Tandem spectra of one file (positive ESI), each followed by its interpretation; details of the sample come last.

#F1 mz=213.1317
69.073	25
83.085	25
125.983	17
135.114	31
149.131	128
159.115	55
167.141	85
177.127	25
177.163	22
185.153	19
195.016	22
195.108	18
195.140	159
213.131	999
Low-mass fragments fit 83.085 C6H11+. Retention 1003 s.

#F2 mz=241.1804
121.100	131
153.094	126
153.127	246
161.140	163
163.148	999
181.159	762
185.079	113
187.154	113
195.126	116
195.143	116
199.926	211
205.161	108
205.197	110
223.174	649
Ion C14H25O3+, likely [M+H]+ of C14H24O3; structure open. Retention 1010 s.
Assigned peaks: 121.100: C9H13+; 153.127: C10H17O+ loss of C4H8O2; 163.148: C12H19+ loss of C2H6O3; 181.159: C12H21O+ loss of C2H4O2

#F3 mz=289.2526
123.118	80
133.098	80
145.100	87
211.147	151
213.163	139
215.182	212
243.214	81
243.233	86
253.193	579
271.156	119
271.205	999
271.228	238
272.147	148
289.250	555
Not annotated. Retention 1012 s.

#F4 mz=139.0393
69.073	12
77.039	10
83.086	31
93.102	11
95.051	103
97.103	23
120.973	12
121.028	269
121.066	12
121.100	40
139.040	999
Ion C7H7O3+, likely [M+H]+ of C7H6O3; structure open. A better scan would help confirm this. Retention 1019 s.
Assigned peaks: 121.028: C7H5O2+ loss of H2O; 139.040: C7H7O3+ (precursor)

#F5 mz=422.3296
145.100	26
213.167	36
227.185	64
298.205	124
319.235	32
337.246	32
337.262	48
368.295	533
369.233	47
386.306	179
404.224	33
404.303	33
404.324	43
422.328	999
Ion formula probably C25H44NO4+. Retention 1023 s.
Assigned peaks: 145.100: C11H13+; 368.295: C25H38NO+ loss of 3 H2O; 386.306: C25H40NO2+ loss of 2 H2O; 422.328: C25H44NO4+ (precursor)

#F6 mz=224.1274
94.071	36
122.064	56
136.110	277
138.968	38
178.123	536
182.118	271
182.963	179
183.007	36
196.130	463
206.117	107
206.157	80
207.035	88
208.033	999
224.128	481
Ion formula probably C12H18NO3+. A better scan would help confirm this. Retention 1016 s.

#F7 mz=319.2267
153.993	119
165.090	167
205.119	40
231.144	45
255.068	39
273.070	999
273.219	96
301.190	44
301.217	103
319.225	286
Ion formula probably C20H31O3+. Some main peaks are unassigned, so the spectrum may be mixed. Retention 1009 s.

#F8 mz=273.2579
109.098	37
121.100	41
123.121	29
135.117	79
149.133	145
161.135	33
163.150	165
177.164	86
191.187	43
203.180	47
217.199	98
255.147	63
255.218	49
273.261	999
Low-mass fragments fit 163.150 C12H19+, 149.133 C11H17+, 135.117 C10H15+. Retention 1012 s.

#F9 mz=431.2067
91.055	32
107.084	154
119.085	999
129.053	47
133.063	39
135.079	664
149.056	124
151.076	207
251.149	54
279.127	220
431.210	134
Composition C24H31O7+; not identified further. A better scan would help confirm this. Retention 1016 s.
Assigned peaks: 119.085: C9H11+; 151.076: C9H11O2+; 251.149: C11H23O6+; 431.210: C24H31O7+ (precursor)

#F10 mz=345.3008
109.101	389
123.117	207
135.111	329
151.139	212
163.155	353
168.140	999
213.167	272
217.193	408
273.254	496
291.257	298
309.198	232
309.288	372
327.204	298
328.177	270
Low-mass fragments fit 123.117 C9H15+. Retention 1011 s.

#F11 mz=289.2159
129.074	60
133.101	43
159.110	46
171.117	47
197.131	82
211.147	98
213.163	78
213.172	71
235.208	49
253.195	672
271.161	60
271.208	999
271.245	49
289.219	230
Tentatively Dehydroepiandrosterone, CC12CCC3C(CC=C4CC(O)CCC43C)C1CCC2=O or a related isomer (C19H28O2, [M+H]+). Retention 1015 s.
Assigned peaks: 133.101: C10H13+; 171.117: C13H15+; 211.147: C16H19+ loss of C3H10O2; 213.163: C16H21+ loss of C3H8O2; 253.195: C19H25+ loss of 2 H2O; 271.208: C19H27O+ loss of H2O; 289.219: C19H29O2+ (precursor)
Structure candidates for C19H28O2 [M+H]+, most likely first: 40% Dehydroepiandrosterone, CC12CCC3C(CC=C4CC(O)CCC43C)C1CCC2=O; 8% CC12CCC3C(CCC4=CCC(O)CC43C)C1CCC2=O; 7% CC1(O)CCC2C(=CCC3C2CCC2(C)C(=O)CCC32)C1; 45% none of these

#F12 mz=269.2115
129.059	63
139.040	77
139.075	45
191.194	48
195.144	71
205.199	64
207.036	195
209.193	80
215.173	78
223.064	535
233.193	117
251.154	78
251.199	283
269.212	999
Ion formula probably C16H29O3+. Retention 1018 s.

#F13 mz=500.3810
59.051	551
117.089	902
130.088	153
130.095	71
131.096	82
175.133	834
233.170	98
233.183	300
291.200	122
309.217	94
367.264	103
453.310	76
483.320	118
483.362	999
Ion formula probably C24H54NO9+. This ion alone may not settle the call. Retention 1020 s.

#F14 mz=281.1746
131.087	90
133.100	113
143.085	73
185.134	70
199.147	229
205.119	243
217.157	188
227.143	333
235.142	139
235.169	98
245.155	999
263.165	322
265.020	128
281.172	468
Ion C16H25O4+, likely [M+H]+ of C16H24O4; structure open. Retention 1004 s.
Assigned peaks: 131.087: C10H11+; 133.100: C10H13+; 143.085: C11H11+; 185.134: C14H17+ loss of C2H8O4; 227.143: C16H19O+ loss of 3 H2O; 235.169: C15H23O2+ loss of CH2O2; 245.155: C16H21O2+ loss of 2 H2O; 263.165: C16H23O3+ loss of H2O
Structure candidates for C16H24O4 [M+H]+, most likely first: 49% CC1CCCC=CC2CC(O)CC2C(O)C=CC(=O)O1; 51% none of these

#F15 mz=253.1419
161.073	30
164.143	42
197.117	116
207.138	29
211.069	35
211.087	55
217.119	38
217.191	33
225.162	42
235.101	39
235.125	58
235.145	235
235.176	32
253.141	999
Composition C12H22NaO4+; not identified further. This ion alone may not settle the call. Retention 1006 s.

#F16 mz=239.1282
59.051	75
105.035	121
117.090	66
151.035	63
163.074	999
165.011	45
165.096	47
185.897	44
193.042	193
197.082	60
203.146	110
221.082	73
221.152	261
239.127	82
Ion C13H19O4+, likely [M+H]+ of C13H18O4; structure open. Retention 1003 s.

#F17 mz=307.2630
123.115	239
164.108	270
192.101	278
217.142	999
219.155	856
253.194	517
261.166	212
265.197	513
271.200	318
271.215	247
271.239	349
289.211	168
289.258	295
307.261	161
Ion formula probably C20H35O2+. Some main peaks are unassigned, so the spectrum may be mixed. Retention 1013 s.

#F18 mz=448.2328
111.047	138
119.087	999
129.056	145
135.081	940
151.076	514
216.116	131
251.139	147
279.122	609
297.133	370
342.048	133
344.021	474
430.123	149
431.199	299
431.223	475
Ion formula probably C24H34NO7+. A better scan would help confirm this. Retention 1016 s.
Assigned peaks: 119.087: C9H11+; 129.056: C6H9O3+; 135.081: C9H11O+; 151.076: C9H11O2+; 279.122: C15H19O5+; 297.133: C15H21O6+

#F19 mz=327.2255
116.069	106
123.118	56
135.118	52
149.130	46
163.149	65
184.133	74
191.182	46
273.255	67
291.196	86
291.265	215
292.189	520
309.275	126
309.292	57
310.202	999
Ion formula probably C17H31N2O4+. A better scan would help confirm this. Retention 1011 s.
Assigned peaks: 123.118: C9H15+; 135.118: C10H15+; 149.130: C6H17N2O2+; 163.149: C12H19+; 184.133: C10H18NO2+; 310.202: C17H28NO4+ loss of NH3

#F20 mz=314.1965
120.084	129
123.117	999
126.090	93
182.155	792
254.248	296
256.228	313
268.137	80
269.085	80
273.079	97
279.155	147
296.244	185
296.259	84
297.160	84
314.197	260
Losses from the precursor: C5H8O4 to 182.155. Retention 1013 s.

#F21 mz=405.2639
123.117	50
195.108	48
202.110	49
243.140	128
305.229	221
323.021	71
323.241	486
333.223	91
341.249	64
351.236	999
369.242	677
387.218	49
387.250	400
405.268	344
Composition C24H37O5+; not identified further. A better scan would help confirm this. Retention 1004 s.

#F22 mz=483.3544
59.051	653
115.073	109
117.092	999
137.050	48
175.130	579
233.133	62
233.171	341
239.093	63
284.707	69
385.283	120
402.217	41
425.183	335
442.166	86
Composition C24H51O9+; not identified further. A better scan would help confirm this. Retention 1021 s.

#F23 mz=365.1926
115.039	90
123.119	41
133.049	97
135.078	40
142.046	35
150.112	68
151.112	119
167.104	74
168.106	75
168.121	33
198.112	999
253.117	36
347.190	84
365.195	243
Low-mass fragments fit 150.112 C6H16NO3+, 115.039 C5H7O3+. Retention 1002 s.

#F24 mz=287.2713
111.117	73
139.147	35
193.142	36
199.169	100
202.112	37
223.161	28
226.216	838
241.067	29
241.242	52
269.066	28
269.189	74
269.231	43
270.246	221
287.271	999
Ion C16H35N2O2+, likely [M+H]+ of C16H34N2O2; structure open. A better scan would help confirm this. Retention 1009 s.
Assigned peaks: 111.117: C8H15+; 139.147: C10H19+; 199.169: C12H23O2+ loss of C4H12N2; 226.216: C14H28NO+ loss of C2H7NO; 287.271: C16H35N2O2+ (precursor)
Structure candidates for C16H34N2O2 [M+H]+, most likely first: 38% N-[2-(2-hydroxyethylamino)ethyl]dodecanamide, CCCCCCCCCCCC(=O)NCCNCCO; 62% none of these

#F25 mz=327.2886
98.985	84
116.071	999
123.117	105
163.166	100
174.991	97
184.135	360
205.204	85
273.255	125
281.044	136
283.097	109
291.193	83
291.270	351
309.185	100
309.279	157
Ion formula probably C20H39O3+. Some main peaks are unassigned, so the spectrum may be mixed. Retention 1005 s.

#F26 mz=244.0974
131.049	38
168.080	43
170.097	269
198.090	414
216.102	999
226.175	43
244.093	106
Tentatively 2-(2-formylpyrrol-1-yl)-3-phenylpropanoic acid, O=Cc1cccn1C(Cc1ccccc1)C(=O)O (C14H13NO3, [M+H]+). Retention 1010 s.
Assigned peaks: 168.080: C12H10N+ loss of C2H4O3; 170.097: C12H12N+ loss of C2H2O3; 198.090: C13H12NO+ loss of CH2O2; 216.102: C13H14NO2+ loss of CO
Structure candidates for C14H13NO3 [M+H]+, most likely first: 67% 2-(2-formylpyrrol-1-yl)-3-phenylpropanoic acid, O=Cc1cccn1C(Cc1ccccc1)C(=O)O; 4% O=C(O)C1=CCC2C(Cc3ccccc3)C(=O)N12; 29% none of these

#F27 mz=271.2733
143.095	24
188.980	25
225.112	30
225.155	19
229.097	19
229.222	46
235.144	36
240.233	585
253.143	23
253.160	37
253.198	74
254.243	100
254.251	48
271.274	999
Ion formula probably C16H35N2O+. The call may need more than this one scan. Retention 1022 s.
Assigned peaks: 240.233: C15H30NO+ loss of CH5N; 271.274: C16H35N2O+ (precursor)
Structure candidates for C16H34N2O [M+H]+, most likely first: 8% N-(3-aminopropyl)-N-methyldodecanamide, CCCCCCCCCCCC(=O)N(C)CCCN; 5% N-[3-(methylamino)propyl]dodecanamide, CCCCCCCCCCCC(=O)NCCCNC; 87% none of these

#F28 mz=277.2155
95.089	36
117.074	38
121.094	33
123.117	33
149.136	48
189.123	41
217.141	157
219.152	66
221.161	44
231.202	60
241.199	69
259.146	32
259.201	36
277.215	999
Ion formula probably C18H29O2+. Retention 1018 s.

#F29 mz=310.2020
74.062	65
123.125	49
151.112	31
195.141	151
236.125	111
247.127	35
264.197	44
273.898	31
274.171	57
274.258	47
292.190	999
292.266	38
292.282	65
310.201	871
Ion C17H28NO4+, likely [M+H]+ of C17H27NO4; structure open. A better scan would help confirm this. Retention 1012 s.
Assigned peaks: 264.197: C16H26NO2+ loss of CH2O2; 292.190: C17H26NO3+ loss of H2O; 310.201: C17H28NO4+ (precursor)

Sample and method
Sample origin: Aspergillus sydowii
Mass spectrometer: TripleTOF 5600
Method: TripleTOF 5600+ positive, Phenyl-Hexyl nanoLC
Material: culture supernatant
Treatment: 1 M NaCl (optimal)
Strain: EXF-12860
Time: 4 days
Data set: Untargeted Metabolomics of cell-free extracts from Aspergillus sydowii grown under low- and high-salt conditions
